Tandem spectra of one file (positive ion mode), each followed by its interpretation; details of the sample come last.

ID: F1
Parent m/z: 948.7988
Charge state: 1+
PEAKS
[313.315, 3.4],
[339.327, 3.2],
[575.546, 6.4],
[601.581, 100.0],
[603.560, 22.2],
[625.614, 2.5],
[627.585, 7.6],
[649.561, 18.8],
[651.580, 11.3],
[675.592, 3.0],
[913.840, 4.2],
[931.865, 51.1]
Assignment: Tentative composition C61H106NO6+. Confidence 0.81. Observed at 27.4 min.
Annotated peaks: 649.561 = C40H75NO5+• | 627.585 = C46H75+ | 601.581 = C40H75NO2+•

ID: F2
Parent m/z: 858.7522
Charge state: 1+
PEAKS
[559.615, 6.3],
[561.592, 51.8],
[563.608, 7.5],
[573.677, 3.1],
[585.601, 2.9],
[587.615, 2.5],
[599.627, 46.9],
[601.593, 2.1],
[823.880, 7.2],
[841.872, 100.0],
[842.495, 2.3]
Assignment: Composition C54H100NO6+; not identified further. This scan alone may not settle the call. Some main peaks are unassigned, so the spectrum may be mixed. Observed at 27.1 min.

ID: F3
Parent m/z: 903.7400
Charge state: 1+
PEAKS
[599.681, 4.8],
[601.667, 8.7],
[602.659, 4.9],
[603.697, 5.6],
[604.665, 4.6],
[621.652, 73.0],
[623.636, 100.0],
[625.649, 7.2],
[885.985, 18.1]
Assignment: Composition C57H100NaO6+; not identified further. This scan alone may not settle the call. Observed at 27.4 min.

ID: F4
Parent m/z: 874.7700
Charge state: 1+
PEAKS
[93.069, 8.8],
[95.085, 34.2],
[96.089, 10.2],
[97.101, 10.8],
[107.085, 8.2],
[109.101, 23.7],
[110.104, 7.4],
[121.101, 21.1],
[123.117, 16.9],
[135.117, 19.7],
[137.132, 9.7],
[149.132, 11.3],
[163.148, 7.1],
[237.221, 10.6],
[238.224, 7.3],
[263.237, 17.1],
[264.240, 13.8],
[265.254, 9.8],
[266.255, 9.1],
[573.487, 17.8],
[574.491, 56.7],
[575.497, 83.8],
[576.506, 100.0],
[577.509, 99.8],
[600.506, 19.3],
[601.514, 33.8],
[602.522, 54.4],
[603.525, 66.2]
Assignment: Fragments with one fitting formula: 163.148 C12H19+, 149.132 C11H17+, 137.132 C10H17+, 135.117 C10H15+, 123.117 C9H15+, 121.101 C9H13+, 109.101 C8H13+, 107.085 C8H11+, 97.101 C7H13+, 95.085 C7H11+, 93.069 C7H9+. Observed at 27.3 min.

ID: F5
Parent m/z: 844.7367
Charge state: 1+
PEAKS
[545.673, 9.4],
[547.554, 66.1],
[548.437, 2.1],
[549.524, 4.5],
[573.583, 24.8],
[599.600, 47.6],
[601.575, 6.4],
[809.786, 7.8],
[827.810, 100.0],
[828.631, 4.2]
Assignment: Tentative composition C53H98NO6+. Observed at 26.8 min.

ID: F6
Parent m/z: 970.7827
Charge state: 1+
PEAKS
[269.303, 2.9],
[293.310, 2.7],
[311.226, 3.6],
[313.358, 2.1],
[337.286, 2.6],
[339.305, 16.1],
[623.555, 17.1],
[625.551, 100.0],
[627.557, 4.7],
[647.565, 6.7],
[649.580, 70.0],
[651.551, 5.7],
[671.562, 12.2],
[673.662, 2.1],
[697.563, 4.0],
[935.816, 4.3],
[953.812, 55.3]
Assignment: Tentative composition C63H104NO6+. Observed at 26.9 min.

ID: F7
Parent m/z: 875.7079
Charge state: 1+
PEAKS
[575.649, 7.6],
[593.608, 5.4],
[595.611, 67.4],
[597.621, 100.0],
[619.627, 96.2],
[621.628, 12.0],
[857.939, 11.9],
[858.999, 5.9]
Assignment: Composition C55H96NaO6+; not identified further. This scan alone may not settle the call. Observed at 27.0 min.

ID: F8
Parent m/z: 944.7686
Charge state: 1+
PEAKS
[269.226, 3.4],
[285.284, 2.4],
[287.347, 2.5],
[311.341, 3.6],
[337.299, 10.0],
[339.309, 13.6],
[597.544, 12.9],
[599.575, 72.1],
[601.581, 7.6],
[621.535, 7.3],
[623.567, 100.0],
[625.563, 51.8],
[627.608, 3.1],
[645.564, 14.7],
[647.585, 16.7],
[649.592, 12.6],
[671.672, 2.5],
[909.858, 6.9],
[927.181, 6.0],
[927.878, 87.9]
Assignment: Tentative composition C61H102NO6+. Observed at 26.7 min.

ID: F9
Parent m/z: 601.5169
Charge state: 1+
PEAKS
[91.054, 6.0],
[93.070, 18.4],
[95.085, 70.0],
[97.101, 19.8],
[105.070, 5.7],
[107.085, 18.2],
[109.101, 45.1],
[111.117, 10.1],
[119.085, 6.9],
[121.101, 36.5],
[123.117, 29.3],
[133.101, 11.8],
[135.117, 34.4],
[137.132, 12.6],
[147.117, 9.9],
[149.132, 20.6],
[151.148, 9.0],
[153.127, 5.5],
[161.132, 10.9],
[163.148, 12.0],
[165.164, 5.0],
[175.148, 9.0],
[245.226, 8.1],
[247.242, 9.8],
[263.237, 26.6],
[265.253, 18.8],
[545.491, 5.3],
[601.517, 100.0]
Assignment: Likely formula C39H70O5 ([M+H-H2O]+, ion C39H69O4+). Confidence 0.84. Observed at 27.3 min.
Annotated peaks: 601.517 = C39H69O4+ (precursor) | 545.491 = C36H65O3+ (loss of C3H4O) | 265.253 = C18H33O+ | 263.237 = C18H31O+ | 247.242 = C18H31+ | 245.226 = C18H29+ | 175.148 = C13H19+ | 165.164 = C12H21+ | 163.148 = C12H19+ | 161.132 = C12H17+ | 153.127 = C10H17O+ | 151.148 = C11H19+ | 149.132 = C11H17+ | 147.117 = C11H15+ | 137.132 = C10H17+ | 135.117 = C10H15+ | 133.101 = C10H13+ | 123.117 = C9H15+ | 121.101 = C9H13+ | 119.085 = C9H11+ | 111.117 = C8H15+ | 109.101 = C8H13+ | 107.085 = C8H11+ | 105.070 = C8H9+ | 97.101 = C7H13+ | 95.085 = C7H11+ | 93.070 = C7H9+ | 91.054 = C7H7+

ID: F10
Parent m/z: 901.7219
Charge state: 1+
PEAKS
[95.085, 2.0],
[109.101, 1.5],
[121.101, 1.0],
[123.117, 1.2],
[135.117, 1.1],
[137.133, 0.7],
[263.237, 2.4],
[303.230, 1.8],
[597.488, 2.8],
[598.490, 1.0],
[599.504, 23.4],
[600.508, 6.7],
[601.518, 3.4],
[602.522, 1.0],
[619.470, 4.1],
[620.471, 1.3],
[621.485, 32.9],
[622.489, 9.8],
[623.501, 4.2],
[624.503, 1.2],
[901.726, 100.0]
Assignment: Tentative composition C57H98NaO6+. Observed at 26.9 min.
Annotated peaks: 901.726 = C57H98NaO6+ (precursor) | 599.504 = C39H67O4+ | 597.488 = C39H65O4+ | 303.230 = C18H32NaO2+ | 263.237 = C18H31O+ | 109.101 = C8H13+ | 95.085 = C7H11+

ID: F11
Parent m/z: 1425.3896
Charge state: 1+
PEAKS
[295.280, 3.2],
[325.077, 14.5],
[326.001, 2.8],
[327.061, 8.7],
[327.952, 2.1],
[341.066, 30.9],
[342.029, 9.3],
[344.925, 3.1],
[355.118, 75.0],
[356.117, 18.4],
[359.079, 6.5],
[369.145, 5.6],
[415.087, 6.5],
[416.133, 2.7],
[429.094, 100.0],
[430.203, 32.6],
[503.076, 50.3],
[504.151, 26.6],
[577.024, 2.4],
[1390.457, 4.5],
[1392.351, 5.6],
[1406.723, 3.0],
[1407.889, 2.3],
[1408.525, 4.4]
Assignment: Likely siloxane background ion. This scan alone may not settle the call. Confidence 0.93. Observed at 26.7 min.

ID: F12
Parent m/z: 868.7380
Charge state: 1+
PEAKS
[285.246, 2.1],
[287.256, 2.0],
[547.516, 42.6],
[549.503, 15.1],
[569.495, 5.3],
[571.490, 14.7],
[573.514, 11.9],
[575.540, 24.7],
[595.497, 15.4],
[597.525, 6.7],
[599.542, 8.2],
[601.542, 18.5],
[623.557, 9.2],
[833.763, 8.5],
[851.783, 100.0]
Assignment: Tentative composition C55H98NO6+. Observed at 26.7 min.

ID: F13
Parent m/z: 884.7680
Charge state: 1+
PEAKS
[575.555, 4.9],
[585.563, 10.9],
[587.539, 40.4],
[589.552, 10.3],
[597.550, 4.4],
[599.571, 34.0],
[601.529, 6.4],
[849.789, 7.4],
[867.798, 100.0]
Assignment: Tentative composition C56H102NO6+. This scan alone may not settle the call. Some main peaks are unassigned, so the spectrum may be mixed. Observed at 27.2 min.

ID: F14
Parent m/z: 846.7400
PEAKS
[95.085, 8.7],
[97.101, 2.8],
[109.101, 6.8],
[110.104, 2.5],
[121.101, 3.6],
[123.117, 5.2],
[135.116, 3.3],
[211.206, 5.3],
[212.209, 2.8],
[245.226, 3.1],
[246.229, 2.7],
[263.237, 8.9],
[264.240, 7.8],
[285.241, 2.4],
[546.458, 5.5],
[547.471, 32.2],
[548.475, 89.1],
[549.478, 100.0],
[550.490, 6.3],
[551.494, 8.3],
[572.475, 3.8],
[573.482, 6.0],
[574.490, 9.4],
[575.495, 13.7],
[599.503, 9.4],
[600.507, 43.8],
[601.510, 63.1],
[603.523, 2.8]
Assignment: Tentative composition C53H98NO6+. What was isolated is the M+2 isotope of that ion. Observed at 26.8 min.

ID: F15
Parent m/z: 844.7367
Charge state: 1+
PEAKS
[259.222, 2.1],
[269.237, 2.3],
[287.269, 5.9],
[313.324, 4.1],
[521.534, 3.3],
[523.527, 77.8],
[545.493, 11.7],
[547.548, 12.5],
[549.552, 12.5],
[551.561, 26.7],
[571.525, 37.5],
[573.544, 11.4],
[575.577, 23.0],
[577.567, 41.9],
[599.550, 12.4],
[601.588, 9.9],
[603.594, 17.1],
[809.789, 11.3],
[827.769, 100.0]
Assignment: Tentative composition C53H98NO6+. Observed at 27.1 min.

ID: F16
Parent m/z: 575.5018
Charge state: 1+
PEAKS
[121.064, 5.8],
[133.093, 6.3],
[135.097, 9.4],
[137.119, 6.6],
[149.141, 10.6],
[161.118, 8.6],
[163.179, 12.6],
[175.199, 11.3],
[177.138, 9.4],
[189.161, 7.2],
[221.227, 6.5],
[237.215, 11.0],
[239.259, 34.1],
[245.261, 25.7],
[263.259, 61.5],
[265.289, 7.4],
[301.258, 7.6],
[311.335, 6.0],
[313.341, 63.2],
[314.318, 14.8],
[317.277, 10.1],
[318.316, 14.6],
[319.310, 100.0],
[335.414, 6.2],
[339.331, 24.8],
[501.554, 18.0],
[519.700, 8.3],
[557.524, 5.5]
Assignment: Composition C37H67O4+; not identified further. This scan alone may not settle the call. Observed at 27.5 min.

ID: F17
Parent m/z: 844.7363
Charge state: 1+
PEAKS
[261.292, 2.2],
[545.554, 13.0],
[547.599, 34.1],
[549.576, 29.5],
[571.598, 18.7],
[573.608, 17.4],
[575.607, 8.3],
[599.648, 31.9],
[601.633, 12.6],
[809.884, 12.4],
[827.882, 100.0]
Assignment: Tentative composition C53H98NO6+. Some main peaks are unassigned, so the spectrum may be mixed. Observed at 26.9 min.

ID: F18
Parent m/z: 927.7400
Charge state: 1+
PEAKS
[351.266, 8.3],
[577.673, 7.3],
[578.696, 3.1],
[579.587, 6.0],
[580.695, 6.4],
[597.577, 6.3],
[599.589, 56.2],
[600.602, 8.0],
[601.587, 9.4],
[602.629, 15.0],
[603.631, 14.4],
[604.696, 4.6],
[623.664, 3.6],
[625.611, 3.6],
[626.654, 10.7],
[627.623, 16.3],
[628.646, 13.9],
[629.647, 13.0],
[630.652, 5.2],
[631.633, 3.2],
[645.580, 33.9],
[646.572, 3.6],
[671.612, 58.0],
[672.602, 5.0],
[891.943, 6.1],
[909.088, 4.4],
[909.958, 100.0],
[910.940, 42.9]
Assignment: Composition C59H100NaO6+; not identified further. This scan alone may not settle the call. Observed at 27.5 min.

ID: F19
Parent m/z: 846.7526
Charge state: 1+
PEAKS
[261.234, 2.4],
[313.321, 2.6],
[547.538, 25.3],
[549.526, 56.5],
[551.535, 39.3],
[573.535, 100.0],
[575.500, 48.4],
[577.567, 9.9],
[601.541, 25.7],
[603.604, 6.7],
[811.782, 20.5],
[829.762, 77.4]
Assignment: Composition C53H100NO6+; not identified further. Observed at 27.4 min.

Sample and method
Sample origin: Homo sapiens
MS platform: LTQ Velos ETD
Clinical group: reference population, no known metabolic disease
Method: LC-MS/MS lipidomics positive mode
Material: blood plasma
Dataset: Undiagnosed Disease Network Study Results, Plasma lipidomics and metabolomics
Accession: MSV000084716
